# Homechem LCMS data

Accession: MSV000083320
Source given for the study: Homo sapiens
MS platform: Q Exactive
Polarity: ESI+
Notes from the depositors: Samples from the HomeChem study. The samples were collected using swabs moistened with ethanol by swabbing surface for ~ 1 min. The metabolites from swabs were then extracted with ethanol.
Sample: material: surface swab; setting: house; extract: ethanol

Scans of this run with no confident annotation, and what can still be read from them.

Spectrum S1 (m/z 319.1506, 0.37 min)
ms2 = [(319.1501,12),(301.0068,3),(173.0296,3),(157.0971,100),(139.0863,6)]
Ion formula probably C13H23N2O7+. Confidence 0.64.
Peak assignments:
139.0863 = C7H11N2O+ loss of C6H12O6
157.0971 = C7H13N2O2+ loss of C6H10O5
319.1501 = C13H23N2O7+ (precursor)

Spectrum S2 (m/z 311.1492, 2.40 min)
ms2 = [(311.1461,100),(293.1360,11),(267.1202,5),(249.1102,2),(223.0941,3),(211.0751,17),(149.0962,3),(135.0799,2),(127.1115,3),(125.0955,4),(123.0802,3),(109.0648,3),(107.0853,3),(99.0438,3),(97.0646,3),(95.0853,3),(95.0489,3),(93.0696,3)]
Losses from the precursor: C6H10O5 to 149.0962. Small ions: 149.0962 C10H13O+, 127.1115 C8H15O+, 109.0648 C7H9O+, 107.0853 C8H11+, 99.0438 C5H7O2+, 97.0646 C6H9O+, 95.0853 C7H11+, 95.0489 C6H7O+, 93.0696 C7H9+. No formula scored well. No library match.

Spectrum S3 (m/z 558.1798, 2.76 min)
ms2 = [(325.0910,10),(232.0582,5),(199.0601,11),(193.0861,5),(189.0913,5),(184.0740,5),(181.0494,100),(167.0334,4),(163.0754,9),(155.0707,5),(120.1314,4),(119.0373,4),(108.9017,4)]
[M+NH4]+ of C24H28O14; a weak lead is COc1cc(C(=O)OCC2OC(OC(=O)c3cc(OC)c(O)c(OC)c3)C(O)C(O)C2O)cc(OC)c1O or something close to it. Confidence 0.52.
Peak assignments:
155.0707 = C8H11O3+
163.0754 = C10H11O2+
167.0334 = C8H7O4+
181.0494 = C9H9O4+
189.0913 = C12H13O2+
193.0861 = C11H13O3+
199.0601 = C9H11O5+
325.0910 = C15H17O8+
Candidates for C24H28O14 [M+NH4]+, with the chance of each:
COc1cc(C(=O)OCC2OC(Oc3c(OC)cc(C(=O)O)cc3OC)C(O)C(O)C2O)cc(OC)c1O 30%
COc1cc(C(=O)OCC2OC(OC(=O)c3cc(OC)c(O)c(OC)c3)C(O)C(O)C2O)cc(OC)c1O 30%
not listed 40%

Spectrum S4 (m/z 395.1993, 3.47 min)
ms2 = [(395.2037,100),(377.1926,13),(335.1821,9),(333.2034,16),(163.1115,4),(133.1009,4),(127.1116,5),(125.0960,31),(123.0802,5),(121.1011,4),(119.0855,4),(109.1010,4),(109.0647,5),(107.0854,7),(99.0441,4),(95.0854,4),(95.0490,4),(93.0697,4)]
Small ions: 163.1115 C11H15O+, 127.1116 C8H15O+, 119.0855 C9H11+, 109.1010 C8H13+, 109.0647 C7H9O+, 107.0854 C8H11+, 99.0441 C5H7O2+, 95.0854 C7H11+, 95.0490 C6H7O+, 93.0697 C7H9+. No formula scored well. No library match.

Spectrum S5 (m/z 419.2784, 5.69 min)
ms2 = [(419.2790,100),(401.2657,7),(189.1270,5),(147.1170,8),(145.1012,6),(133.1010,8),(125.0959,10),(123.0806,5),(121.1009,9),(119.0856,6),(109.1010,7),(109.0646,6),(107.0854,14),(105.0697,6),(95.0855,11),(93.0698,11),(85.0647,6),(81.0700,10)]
Ion formula probably C25H39O5+. This spectrum alone may not be enough to confirm it. Confidence 0.62.
Peak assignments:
81.0700 = C6H9+
85.0647 = C5H9O+
93.0698 = C7H9+
95.0855 = C7H11+
105.0697 = C8H9+
107.0854 = C8H11+
109.0646 = C7H9O+
109.1010 = C8H13+
119.0856 = C9H11+
145.1012 = C11H13+
147.1170 = C11H15+
189.1270 = C13H17O+
419.2790 = C25H39O5+ (precursor)

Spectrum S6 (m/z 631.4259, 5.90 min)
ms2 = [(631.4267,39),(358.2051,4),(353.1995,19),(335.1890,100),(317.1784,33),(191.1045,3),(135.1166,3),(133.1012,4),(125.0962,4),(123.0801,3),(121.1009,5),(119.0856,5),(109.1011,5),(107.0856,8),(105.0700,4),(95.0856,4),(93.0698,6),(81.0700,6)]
Small ions: 119.0856 C9H11+, 107.0856 C8H11+, 93.0698 C7H9+, 81.0700 C6H9+. Ranked ion formulas (unconfirmed): C43H55N2O2+ (score 0.29, explains 97%). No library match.

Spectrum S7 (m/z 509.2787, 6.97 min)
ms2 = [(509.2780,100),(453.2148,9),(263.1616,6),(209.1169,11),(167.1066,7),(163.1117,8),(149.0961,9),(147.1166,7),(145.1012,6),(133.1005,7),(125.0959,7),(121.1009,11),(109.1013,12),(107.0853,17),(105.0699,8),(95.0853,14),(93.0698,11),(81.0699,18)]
[M+Na]+ of C29H43O4P; best candidate, uncertain: CC(C)(C)c1cc2c(c(C(C)(C)C)c1)OP(=O)(O)Oc1c(cc(C(C)(C)C)cc1C(C)(C)C)C2. Another ion of the same compound would help confirm this. Confidence 0.51.
Peak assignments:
81.0699 = C6H9+
93.0698 = C7H9+
95.0853 = C7H11+
105.0699 = C8H9+
107.0853 = C8H11+
109.1013 = C8H13+
145.1012 = C11H13+
147.1166 = C11H15+
149.0961 = C10H13O+
163.1117 = C11H15O+
453.2148 = C25H35NaO4P+ loss of C4H8
509.2780 = C29H43NaO4P+ (precursor)

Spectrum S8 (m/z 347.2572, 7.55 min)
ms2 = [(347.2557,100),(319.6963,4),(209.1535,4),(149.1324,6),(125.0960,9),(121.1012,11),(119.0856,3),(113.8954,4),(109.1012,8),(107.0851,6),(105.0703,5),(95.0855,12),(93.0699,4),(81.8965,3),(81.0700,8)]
Ranked ion formulas (unconfirmed): C22H35O3+ (score 0.83, explains 84%). If C22H35O3+: peaks explained: 209.1535 C13H21O2+, 149.1324 C11H17+, 119.0856 C9H11+, 109.1012 C8H13+, 107.0851 C8H11+, 105.0703 C8H9+, 95.0855 C7H11+, 93.0699 C7H9+, 81.0700 C6H9+. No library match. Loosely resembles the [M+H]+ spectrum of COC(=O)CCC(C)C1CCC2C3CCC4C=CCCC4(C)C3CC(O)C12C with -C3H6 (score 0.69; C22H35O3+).
